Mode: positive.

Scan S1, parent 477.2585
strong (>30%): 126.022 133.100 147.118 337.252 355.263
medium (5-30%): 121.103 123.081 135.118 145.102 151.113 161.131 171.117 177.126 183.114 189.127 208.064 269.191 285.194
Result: Low-mass fragments fit 171.117 C13H15+, 151.113 C10H15O+, 145.102 C11H13+, 135.118 C10H15+. No formula scored well. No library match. Elutes at 2.4 min.

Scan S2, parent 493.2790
strong (>30%): 111.079 253.159 [C18H21O+] 271.204 [C19H27O+] 281.226 [C21H29+] 299.235 [C21H31O+] 317.245 [C21H33O2+]
medium (5-30%): 147.117 [C11H15+] 149.132 [C11H17+] 157.105 159.118 165.093 189.130 211.146 257.225 [C19H29+] 299.164 [C19H23O3+] 300.242 315.197 [C20H27O3+] 318.245
Result: Tentative composition C27H41O8+. Elutes at 2.4 min.
Possible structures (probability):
CC(=O)C1CCC2C3CC=C4CC(OC5OC(C(=O)O)C(O)C(O)C5O)CCC4(C)C3CCC12C as [M+H]+ (in silico), p=9%
17alpha-hydroxypregnanolone glucuronide, CC(=O)C1(O)CCC2C3CCC4CC(OC5OC(C(=O)O)C(O)C(O)C5O)CCC4(C)C3CCC21C as [M+H-H2O]+, p=3%
none of these, p=88%

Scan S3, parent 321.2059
strong (>30%): 165.091 [C10H13O2+]
medium (5-30%): 137.096 [C9H13O+] 166.095
weak (<5%): 95.084 105.070 109.099 119.086 122.074 133.100 145.101 149.095 151.105 187.146
Result: [M+H]+ of C19H28O4; best candidate, uncertain: 5'-Carboxy-alpha-chromanol, Cc1c(C)c2c(c(C)c1O)CCC(C)(CCCC(C)C(=O)O)O2. Elutes at 2.4 min.
Possible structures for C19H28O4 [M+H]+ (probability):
5'-Carboxy-alpha-chromanol, Cc1c(C)c2c(c(C)c1O)CCC(C)(CCCC(C)C(=O)O)O2, p=59%
Cc1c(C)c2c(c(C)c1O)CCC(C)(CCC(=O)OC(C)C)O2, p=5%
none of these, p=36%

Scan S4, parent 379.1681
strong (>30%): 182.050 [C8H10N2OS+•] 202.123 [C13H16NO+] 216.140 [C14H18NO+]
medium (5-30%): 105.069 [C8H9+] 151.104 173.086 174.090 175.111 [C12H15O+] 187.106 [C8H15N2O3+] 188.106 [C12H14NO+] 189.111 [C9H17O4+] 194.052 197.079 [C10H13O4+] 201.114 [C13H15NO+•] 203.127 217.144 250.115 [C13H18N2OS+•] 273.149 [C17H21O3+]
Result: Tentative composition C19H27N2O4S+. A better scan would help confirm this. Elutes at 2.4 min.

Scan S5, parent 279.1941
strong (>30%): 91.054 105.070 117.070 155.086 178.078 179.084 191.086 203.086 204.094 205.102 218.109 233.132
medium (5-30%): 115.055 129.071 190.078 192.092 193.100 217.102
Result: Low-mass fragments fit 117.070 C9H9+, 105.070 C8H9+, 91.054 C7H7+. No formula scored well. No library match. Elutes at 2.4 min.

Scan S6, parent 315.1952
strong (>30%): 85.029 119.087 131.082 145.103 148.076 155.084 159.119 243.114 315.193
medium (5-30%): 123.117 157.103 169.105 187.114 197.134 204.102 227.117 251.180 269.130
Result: Tentative composition C20H27O3+. Some main peaks are unassigned, so the spectrum may be mixed. Elutes at 2.5 min.

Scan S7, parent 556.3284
strong (>30%): 85.028 [C4H5O2+] 144.102 [C7H14NO2+] 145.102 331.187 553.293 554.294
medium (5-30%): 109.102 [C8H13+] 130.050 [C5H8NO3+] 130.088 159.118 [C12H15+] 160.043 [C6H10NO2S+] 183.066 [C9H11O4+] 187.146 201.066 201.166 [C12H25S+] 202.124 [C13H16NO+] 274.111 [C12H20NO4S+] 504.316
Result: Likely formula C29H49NO7S ([M+H]+, ion C29H50NO7S+). Class: Steroids and steroid derivatives. A better scan would help confirm this. Elutes at 2.5 min.

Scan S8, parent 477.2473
strong (>30%): 133.101 [C10H13+] 255.211 [C19H27+] 301.214
medium (5-30%): 107.085 [C8H11+] 121.101 [C9H13+] 147.117 [C11H15+] 149.131 [C11H17+] 164.038 171.116 [C13H15+] 173.131 [C13H17+] 193.121 [C12H17O2+] 199.149 [C15H19+] 256.213 265.179 [C16H25O3+] 283.208 286.217 330.206 418.256
Result: Tentative composition C26H37O8+. Elutes at 2.5 min.

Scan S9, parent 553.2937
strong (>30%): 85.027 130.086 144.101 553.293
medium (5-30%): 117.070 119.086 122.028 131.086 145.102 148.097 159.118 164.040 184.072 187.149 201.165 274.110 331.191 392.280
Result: Low-mass fragments fit 148.097 C6H14NO3+, 131.086 C10H11+, 119.086 C9H11+, 117.070 C9H9+. No formula scored well. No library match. Elutes at 2.5 min.

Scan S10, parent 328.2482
strong (>30%): 85.027 [C4H5O2+] 144.102 [C7H14NO2+] 175.075 [C11H11O2+]
medium (5-30%): 119.086 [C9H11+] 133.062 149.060 [C9H9O2+] 155.084 [C12H11+] 161.060 [C10H9O2+] 167.084 [C13H11+] 167.143 [C11H19O+] 176.078 181.102 189.093 203.107 237.163 238.171 [C18H22+•] 269.171 328.247 [C18H34NO4+ precursor]
Result: Tentative composition C18H34NO4+. Elutes at 2.5 min.

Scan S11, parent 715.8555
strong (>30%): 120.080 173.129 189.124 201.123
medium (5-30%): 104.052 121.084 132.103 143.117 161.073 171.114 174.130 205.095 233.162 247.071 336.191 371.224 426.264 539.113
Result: Low-mass fragments fit 132.103 C6H14NO2+, 120.080 C8H10N+. No formula scored well. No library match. Elutes at 2.5 min.

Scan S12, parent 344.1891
strong (>30%): 222.186 [C14H24NO+] 239.146 [C14H23OS+]
medium (5-30%): 95.085 [C7H11+] 97.011 [C5H5S+] 139.021 [C7H7OS+] 179.143 [C12H19O+] 238.160 [C17H20N+] 240.149 240.194 [C14H26NO2+] 344.190 [C17H30NO4S+ precursor]
weak (<5%): 96.045 212.147 [C12H22NS+] 223.175 241.143 [C13H21O4+] 258.153 [C13H24NO2S+] 264.196 280.172 [C16H26NOS+] 284.166 [C15H26NO2S+]
Result: Tentative composition C17H30NO4S+. Elutes at 2.5 min.

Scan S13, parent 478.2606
strong (>30%): 126.022 [C2H8NO3S+] 159.117 [C12H15+] 161.096 [C11H13O+] 173.133 [C13H17+] 175.112 [C12H15O+] 177.127 [C12H17O+] 199.149 [C15H19+] 208.067 211.148 [C16H19+] 217.159 [C15H21O+] 335.236 [C24H31O+] 342.172 353.248 [C24H33O2+] 354.251 478.260 [C26H40NO5S+ precursor]
medium (5-30%): 105.070 [C8H9+] 171.118 [C13H15+] 189.128 [C13H17O+]
Result: Likely formula C26H39NO5S ([M+H]+, ion C26H40NO5S+). Class: Steroids and steroid derivatives. Elutes at 2.5 min.
Possible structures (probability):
CC(CCC(=O)NCCS(=O)(=O)O)C1CCC2C3C=CC4=CC(=O)CCC4(C)C3CCC12C as [M+H]+ (in silico), p=17%
CC(CCC(=O)NCCS(=O)(=O)O)C1CCC2C3C(O)CC4=CC(=O)CCC4(C)C3CCC12C as [M+H-H2O]+, p=6%
none of these, p=77%

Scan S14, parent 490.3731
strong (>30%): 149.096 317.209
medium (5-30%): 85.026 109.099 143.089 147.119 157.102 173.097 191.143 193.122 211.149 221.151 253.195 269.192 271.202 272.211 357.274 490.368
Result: Tentative composition C26H52NO7+. A better scan would help confirm this. Elutes at 2.6 min.

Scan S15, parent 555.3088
strong (>30%): 85.028 [C4H5O2+] 144.102 [C7H14NO2+] 333.206 [C20H29O4+] 555.308 [C28H47N2O7S+ precursor]
medium (5-30%): 105.070 [C8H9+] 119.085 [C9H11+] 122.026 [C3H8NO2S+] 130.049 [C5H8NO3+] 130.086 [C6H12NO2+] 145.102 [C11H13+] 183.064 [C9H11O4+] 189.164 [C14H21+] 203.180 [C15H23+] 231.177 [C13H27OS+] 274.109 334.206 [C16H32NO4S+] 378.261 455.306
Result: Tentative composition C28H47N2O7S+. A better scan would help confirm this. Elutes at 2.6 min.

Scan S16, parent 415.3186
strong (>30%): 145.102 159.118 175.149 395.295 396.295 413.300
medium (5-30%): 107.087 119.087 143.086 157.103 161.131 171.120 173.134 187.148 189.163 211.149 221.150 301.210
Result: The ion is C27H43O3+. Elutes at 2.6 min.

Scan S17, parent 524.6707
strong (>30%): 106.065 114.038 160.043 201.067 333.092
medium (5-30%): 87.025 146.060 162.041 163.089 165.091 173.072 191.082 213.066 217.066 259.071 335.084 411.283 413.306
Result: Low-mass fragments fit 106.065 C7H8N+. No formula scored well. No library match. Elutes at 2.6 min.

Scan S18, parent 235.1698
strong (>30%): 172.078 217.160 [C15H21O+]
medium (5-30%): 105.049 105.070 [C8H9+] 107.085 [C8H11+] 119.086 [C9H11+] 121.102 [C9H13+] 133.057 133.098 134.108 145.087 147.117 [C11H15+] 159.117 [C12H15+] 175.149 [C13H19+] 187.110 201.117 202.133 218.160
Result: Likely formula C15H22O2 ([M+H]+, ion C15H23O2+). Elutes at 2.7 min.

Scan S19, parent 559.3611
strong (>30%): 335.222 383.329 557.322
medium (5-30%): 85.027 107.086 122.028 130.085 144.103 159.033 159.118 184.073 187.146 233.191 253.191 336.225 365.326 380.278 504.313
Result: Tentative composition C33H51O7+. A better scan would help confirm this. Elutes at 2.7 min.

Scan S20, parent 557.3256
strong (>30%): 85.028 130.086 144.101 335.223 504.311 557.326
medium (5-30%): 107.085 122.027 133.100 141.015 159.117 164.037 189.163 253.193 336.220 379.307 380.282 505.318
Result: Low-mass fragments fit 159.117 C12H15+, 107.085 C8H11+, 85.028 C4H5O2+. No formula scored well. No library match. Elutes at 2.8 min.

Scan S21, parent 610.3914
strong (>30%): 399.327 [C27H43O2+] 417.335 [C27H45O3+] 418.340
medium (5-30%): 97.064 [C6H9O+] 141.023 147.077 155.009 159.031 [C9H5NO2+•] 165.096 177.127 [C12H17O+] 207.104 [C15H13N+•] 231.139 [C15H19O2+] 239.181 [C18H23+] 267.177 285.243 [C17H33O3+] 381.315 [C27H41O+] 382.315 400.333
Result: Tentative composition C33H56NO9+. A better scan would help confirm this. Elutes at 2.9 min.

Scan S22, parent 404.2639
strong (>30%): 109.101 [C8H13+] 141.019 [C6H5O4+]
medium (5-30%): 81.069 [C6H9+] 85.027 93.070 [C7H9+] 95.011 95.085 [C7H11+] 97.102 [C7H13+] 99.006 107.085 [C8H11+] 123.117 [C9H15+] 126.972 131.034 [C5H7O4+] 137.133 [C10H17+] 145.103 159.031 [C9H5NO2+•] 230.141 337.165
Result: Tentative composition C20H38NO7+. Elutes at 2.9 min.
Possible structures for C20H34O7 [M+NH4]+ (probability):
CCCCCCCCCCCCCC(=O)OCC(O)C1OC(=O)C(O)=C1O, p=25%
CCCCCCCCCCCCCC(=O)OC1=C(O)C(=O)OC1C(O)CO, p=6%
CCCCCCCCCCCCCC(=O)OCC(O)C1OC(=O)C(O)C1=O, p=4%
none of these, p=65%

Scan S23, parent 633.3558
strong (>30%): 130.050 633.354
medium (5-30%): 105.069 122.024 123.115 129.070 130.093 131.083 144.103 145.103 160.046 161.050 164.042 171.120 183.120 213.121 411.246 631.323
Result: Low-mass fragments fit 144.103 C7H14NO2+, 130.050 C5H8NO3+, 129.070 C10H9+, 105.069 C8H9+. No formula scored well. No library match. Elutes at 2.9 min.

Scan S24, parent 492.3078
strong (>30%): 184.074 [C5H15NO4P+]
medium (5-30%): 104.106 [C5H14NO+] 125.001 [C2H6O4P+] 146.980 285.243 [C17H33O3+] 309.244 [C19H33O3+] 431.215 492.309 [C24H47NO7P+ precursor]
weak (<5%): 105.110 159.115 163.015 185.074 187.118 310.241 432.217 433.234 474.298 [C24H45NO6P+] 490.291
Result: Tentatively the lipid LPC 16:2 (C24H46NO7P, [M+H]+). A better scan would help confirm this. Elutes at 3.0 min.

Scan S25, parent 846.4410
strong (>30%): 119.086 [C9H11+] 135.080 [C9H11O+] 415.210 [C24H31O6+]
medium (5-30%): 107.086 [C8H11+] 111.044 [C6H7O2+] 120.088 129.054 [C6H9O3+] 136.082 147.067 281.139 [C15H21O5+] 282.142 415.155 [C26H23O5+] 416.212 437.193
weak (<5%): 91.037 91.053 [C7H7+] 133.061 173.097
Result: Tentative composition C48H64NO12+. Another ion of the same compound would help confirm this. Elutes at 3.1 min.

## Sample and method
Organism: Mus musculus
Instrument: impact
Material: feces
Genotype: ApoE knockout
Dataset: ApoE-Knockout Mice Hypoxia Antibiotics
Tags: Fecal, Mouse, Hypoxia
MassIVE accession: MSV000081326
